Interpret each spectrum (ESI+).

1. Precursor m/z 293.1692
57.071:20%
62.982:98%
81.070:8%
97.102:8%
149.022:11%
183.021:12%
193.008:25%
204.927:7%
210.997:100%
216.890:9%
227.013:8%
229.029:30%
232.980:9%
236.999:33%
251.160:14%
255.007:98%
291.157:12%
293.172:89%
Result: Precursor loses C2H2O to 251.160. Fragments with one fitting formula: 97.102 C7H13+, 81.070 C6H9+. No confident formula. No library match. RT 6.6 min.

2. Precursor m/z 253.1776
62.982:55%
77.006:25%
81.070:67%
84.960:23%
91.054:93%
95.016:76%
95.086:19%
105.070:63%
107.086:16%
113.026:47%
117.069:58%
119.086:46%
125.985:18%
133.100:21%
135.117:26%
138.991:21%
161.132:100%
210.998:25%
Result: C15H25O3+; most likely C15H24O3 as [M+H]+. No structure assigned. RT 6.7 min.
Assigned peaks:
m/z 81.070 C6H9+
m/z 91.054 C7H7+
m/z 95.086 C7H11+
m/z 105.070 C8H9+
m/z 107.086 C8H11+
m/z 117.069 C9H9+
m/z 119.086 C9H11+
m/z 135.117 C10H15+
m/z 161.132 C12H17+

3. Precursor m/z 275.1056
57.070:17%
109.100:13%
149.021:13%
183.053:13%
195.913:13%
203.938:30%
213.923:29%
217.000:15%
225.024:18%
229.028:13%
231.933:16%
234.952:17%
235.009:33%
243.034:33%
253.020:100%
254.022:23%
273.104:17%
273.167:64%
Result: Fragments with one fitting formula: 109.100 C8H13+, 57.070 C4H9+. No confident formula. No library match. RT 6.6 min.

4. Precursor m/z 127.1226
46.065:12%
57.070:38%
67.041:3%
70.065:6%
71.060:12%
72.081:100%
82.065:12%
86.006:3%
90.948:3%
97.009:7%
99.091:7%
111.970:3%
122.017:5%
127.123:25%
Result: Best ion formula, uncertain: C7H15N2+. RT 6.3 min.
Structure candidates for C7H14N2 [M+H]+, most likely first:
7% CCN=C=NCC(C)C (in silico)
5% N'-butyl-N-ethylmethanediimine, CCCCN=C=NCC
88% not listed
Assigned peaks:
m/z 46.065 C2H8N+
m/z 57.070 C4H9+
m/z 70.065 C4H8N+
m/z 71.060 C3H7N2+
m/z 72.081 C4H10N+
m/z 82.065 C5H8N+
m/z 99.091 C5H11N2+
m/z 127.123 C7H15N2+ (precursor)

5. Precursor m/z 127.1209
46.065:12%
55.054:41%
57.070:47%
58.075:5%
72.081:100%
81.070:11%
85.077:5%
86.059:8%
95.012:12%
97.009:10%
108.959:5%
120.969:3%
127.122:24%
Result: Fragments with one fitting formula: 46.065 C2H8N+. No confident formula. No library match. RT 6.1 min.

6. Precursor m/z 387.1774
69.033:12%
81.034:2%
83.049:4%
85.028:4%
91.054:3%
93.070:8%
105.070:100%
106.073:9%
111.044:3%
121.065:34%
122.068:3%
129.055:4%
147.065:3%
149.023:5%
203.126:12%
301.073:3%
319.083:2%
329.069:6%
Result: C22H27O6+; most likely C22H26O6 as [M+H]+. No structure assigned. RT 7.8 min.
Structure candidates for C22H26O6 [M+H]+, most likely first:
34% Cc1ccc(C2OC3COC(c4ccc(C)cc4)OC3C(C(O)CO)O2)cc1
11% Cc1ccccc1C1(C)OC2COC(c3ccccc3)OC2C(C(O)CO)O1
6% Cc1ccc(C2OCC(C(O)C(O)C3COC(c4ccc(C)cc4)O3)O2)cc1
5% CC1(c2ccccc2)OC2COC(C)(c3ccccc3)OC2C(C(O)CO)O1
4% Cc1ccc(C2OCC(C3OC(c4ccc(C)cc4)OC3C(O)CO)O2)cc1
40% not listed
Assigned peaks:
m/z 69.033 C4H5O+
m/z 83.049 C5H7O+
m/z 93.070 C7H9+
m/z 105.070 C8H9+
m/z 121.065 C8H9O+
m/z 149.023 C8H5O3+

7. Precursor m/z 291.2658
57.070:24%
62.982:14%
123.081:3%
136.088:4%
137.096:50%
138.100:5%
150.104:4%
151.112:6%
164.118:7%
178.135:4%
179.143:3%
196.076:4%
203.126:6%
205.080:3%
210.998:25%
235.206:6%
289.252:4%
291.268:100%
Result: Best ion formula, uncertain: C20H35O+. A better scan would help confirm this. RT 7.5 min.
Assigned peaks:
m/z 57.070 C4H9+
m/z 123.081 C8H11O+
m/z 137.096 C9H13O+
m/z 151.112 C10H15O+
m/z 179.143 C12H19O+
m/z 235.206 C16H27O+
m/z 291.268 C20H35O+ (precursor)

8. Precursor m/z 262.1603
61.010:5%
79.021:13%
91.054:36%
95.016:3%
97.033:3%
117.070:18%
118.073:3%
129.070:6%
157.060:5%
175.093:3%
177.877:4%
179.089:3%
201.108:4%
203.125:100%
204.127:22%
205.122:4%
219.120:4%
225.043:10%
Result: Fragments with one fitting formula: 129.070 C10H9+, 117.070 C9H9+, 91.054 C7H7+. Often a marker: 91.054 (benzyl or tropylium); isomers are possible. No confident formula. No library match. RT 7.0 min.

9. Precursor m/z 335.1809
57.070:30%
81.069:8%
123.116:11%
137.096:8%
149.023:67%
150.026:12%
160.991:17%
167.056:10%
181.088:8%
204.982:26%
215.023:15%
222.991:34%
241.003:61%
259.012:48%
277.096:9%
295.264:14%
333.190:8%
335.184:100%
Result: Best ion formula, uncertain: C17H28NaO5+. This spectrum alone may not be enough to confirm it. Some main peaks are unassigned, so the spectrum may be mixed. RT 7.5 min.

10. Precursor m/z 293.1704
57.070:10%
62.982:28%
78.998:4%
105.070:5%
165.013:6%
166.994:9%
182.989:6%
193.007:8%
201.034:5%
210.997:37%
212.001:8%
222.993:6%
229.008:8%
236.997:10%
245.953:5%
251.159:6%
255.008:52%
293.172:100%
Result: Fragments with one fitting formula: 57.070 C4H9+. No confident formula. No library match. RT 6.7 min.

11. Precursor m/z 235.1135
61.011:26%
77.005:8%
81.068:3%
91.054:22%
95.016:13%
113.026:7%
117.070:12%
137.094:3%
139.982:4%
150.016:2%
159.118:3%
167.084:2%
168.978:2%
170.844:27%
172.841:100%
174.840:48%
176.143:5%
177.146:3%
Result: Fragments with one fitting formula: 117.070 C9H9+, 91.054 C7H7+. Often a marker: 91.054 (benzyl or tropylium); isomers are possible. No confident formula. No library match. RT 6.4 min.

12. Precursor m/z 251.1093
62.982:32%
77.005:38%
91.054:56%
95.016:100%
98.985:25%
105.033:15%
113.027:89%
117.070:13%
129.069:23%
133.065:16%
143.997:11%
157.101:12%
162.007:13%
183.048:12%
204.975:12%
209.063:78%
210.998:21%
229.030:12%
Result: Precursor loses C5H8 to 183.048. Fragments with one fitting formula: 157.101 C12H13+, 129.069 C10H9+, 117.070 C9H9+, 91.054 C7H7+. Often a marker: 91.054 (benzyl or tropylium); isomers are possible. No confident formula. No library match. RT 5.9 min.

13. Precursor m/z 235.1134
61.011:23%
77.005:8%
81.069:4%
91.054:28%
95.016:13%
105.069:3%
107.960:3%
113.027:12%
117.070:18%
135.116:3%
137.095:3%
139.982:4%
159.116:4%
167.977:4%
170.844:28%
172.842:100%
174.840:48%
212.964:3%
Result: Fragments with one fitting formula: 117.070 C9H9+, 91.054 C7H7+. Often a marker: 91.054 (benzyl or tropylium); isomers are possible. No confident formula. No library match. RT 6.4 min.

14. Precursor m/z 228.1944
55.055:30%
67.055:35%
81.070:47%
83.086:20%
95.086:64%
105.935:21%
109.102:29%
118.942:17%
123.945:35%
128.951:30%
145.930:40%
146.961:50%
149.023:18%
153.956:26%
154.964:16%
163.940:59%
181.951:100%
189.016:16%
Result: C13H26NO2+; most likely C13H22O2 as [M+NH4]+. No structure assigned. Some main peaks are unassigned, so the spectrum may be mixed. RT 7.3 min.

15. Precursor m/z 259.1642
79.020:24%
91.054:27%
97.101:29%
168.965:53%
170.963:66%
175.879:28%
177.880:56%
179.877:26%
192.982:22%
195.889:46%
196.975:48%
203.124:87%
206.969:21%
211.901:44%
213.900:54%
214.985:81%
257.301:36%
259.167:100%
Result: Best ion formula, uncertain: C15H24NaO2+. This ion alone may not settle the call. Some main peaks are unassigned, so the spectrum may be mixed. RT 7.9 min.

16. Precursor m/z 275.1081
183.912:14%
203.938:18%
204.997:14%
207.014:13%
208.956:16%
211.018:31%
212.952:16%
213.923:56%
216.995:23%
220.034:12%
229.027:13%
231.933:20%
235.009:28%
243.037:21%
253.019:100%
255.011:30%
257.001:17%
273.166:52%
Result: No confident formula. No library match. RT 6.6 min.

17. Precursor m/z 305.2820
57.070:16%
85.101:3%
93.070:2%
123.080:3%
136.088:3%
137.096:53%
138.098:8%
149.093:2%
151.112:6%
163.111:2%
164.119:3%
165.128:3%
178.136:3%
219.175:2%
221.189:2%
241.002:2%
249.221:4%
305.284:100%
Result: C21H37O+; most likely C21H36O as [M+H]+. No structure assigned. RT 7.7 min.
Assigned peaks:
m/z 57.070 C4H9+
m/z 85.101 C6H13+
m/z 93.070 C7H9+
m/z 123.080 C8H11O+
m/z 137.096 C9H13O+
m/z 151.112 C10H15O+
m/z 165.128 C11H17O+
m/z 249.221 C17H29O+
m/z 305.284 C21H37O+ (precursor)

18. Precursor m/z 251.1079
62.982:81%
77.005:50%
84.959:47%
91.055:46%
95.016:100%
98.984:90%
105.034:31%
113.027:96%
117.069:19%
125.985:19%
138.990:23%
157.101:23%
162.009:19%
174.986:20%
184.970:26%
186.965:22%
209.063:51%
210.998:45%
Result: Precursor loses C3H6 to 209.063. Fragments with one fitting formula: 157.101 C12H13+, 91.055 C7H7+. Often a marker: 91.055 (benzyl or tropylium); isomers are possible. No confident formula. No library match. RT 5.9 min.

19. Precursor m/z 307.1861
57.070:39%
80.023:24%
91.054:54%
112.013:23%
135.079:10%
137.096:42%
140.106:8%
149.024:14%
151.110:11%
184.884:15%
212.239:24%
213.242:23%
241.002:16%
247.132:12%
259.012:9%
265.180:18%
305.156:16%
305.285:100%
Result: Best ion formula, uncertain: C16H28NaO4+. RT 8.1 min.

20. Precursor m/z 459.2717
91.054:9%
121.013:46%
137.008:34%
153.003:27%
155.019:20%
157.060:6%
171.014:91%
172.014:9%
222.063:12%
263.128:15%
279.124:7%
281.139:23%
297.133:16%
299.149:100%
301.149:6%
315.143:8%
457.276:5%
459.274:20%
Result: Fragments with one fitting formula: 157.060 C6H9N2O3+, 91.054 C7H7+. No confident formula. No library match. RT 7.6 min.

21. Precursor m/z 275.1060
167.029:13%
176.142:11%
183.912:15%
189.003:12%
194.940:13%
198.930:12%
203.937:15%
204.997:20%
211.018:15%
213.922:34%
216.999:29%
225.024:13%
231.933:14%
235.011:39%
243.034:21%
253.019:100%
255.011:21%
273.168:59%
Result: No confident formula. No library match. RT 6.4 min.

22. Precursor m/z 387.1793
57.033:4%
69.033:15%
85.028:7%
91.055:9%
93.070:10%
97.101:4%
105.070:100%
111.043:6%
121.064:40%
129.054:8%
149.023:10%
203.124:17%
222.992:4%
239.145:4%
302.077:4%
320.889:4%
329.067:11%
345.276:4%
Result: C22H27O6+; most likely C22H26O6 as [M+H]+. No structure assigned. RT 7.9 min.
Structure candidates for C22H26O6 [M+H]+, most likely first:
34% Cc1ccc(C2OC3COC(c4ccc(C)cc4)OC3C(C(O)CO)O2)cc1
11% Cc1ccccc1C1(C)OC2COC(c3ccccc3)OC2C(C(O)CO)O1
6% Cc1ccc(C2OCC(C(O)C(O)C3COC(c4ccc(C)cc4)O3)O2)cc1
5% CC1(c2ccccc2)OC2COC(C)(c3ccccc3)OC2C(C(O)CO)O1
4% Cc1ccc(C2OCC(C3OC(c4ccc(C)cc4)OC3C(O)CO)O2)cc1
40% not listed
Assigned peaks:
m/z 69.033 C4H5O+
m/z 85.028 C4H5O2+
m/z 91.055 C7H7+
m/z 93.070 C7H9+
m/z 97.101 C7H13+
m/z 105.070 C8H9+
m/z 111.043 C6H7O2+
m/z 121.064 C8H9O+
m/z 129.054 C6H9O3+
m/z 149.023 C8H5O3+

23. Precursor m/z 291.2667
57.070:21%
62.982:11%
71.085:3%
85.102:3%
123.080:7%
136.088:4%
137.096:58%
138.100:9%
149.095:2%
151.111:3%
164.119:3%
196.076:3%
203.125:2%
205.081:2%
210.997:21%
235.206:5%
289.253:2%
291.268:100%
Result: Best ion formula, uncertain: C20H35O+. A better scan would help confirm this. RT 7.6 min.
Assigned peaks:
m/z 57.070 C4H9+
m/z 71.085 C5H11+
m/z 85.102 C6H13+
m/z 123.080 C8H11O+
m/z 137.096 C9H13O+
m/z 151.111 C10H15O+
m/z 235.206 C16H27O+
m/z 291.268 C20H35O+ (precursor)

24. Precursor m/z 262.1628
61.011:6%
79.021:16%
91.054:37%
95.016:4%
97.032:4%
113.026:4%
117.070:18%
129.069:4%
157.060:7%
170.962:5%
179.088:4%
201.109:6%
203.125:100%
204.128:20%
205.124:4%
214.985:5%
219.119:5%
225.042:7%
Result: Fragments with one fitting formula: 117.070 C9H9+, 91.054 C7H7+. Often a marker: 91.054 (benzyl or tropylium); isomers are possible. No confident formula. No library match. RT 7.1 min.

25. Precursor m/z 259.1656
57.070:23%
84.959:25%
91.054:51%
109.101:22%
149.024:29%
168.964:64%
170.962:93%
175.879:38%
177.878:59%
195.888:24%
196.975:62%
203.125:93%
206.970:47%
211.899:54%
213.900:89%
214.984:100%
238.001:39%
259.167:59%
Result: Fragments with one fitting formula: 109.101 C8H13+, 91.054 C7H7+, 57.070 C4H9+. Often a marker: 91.054 (benzyl or tropylium); isomers are possible. No confident formula. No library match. RT 8.2 min.

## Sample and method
Source: Taonia atomaria
Mass spectrometer: LCMS-qTOF
Preparation in this study: Algal surface extracted for 5 seconds with methanol; analysed by LC-qTOF mass spectrometry.
Material: algal surface extract
Extract: methanol, 5 s surface rinse
Study: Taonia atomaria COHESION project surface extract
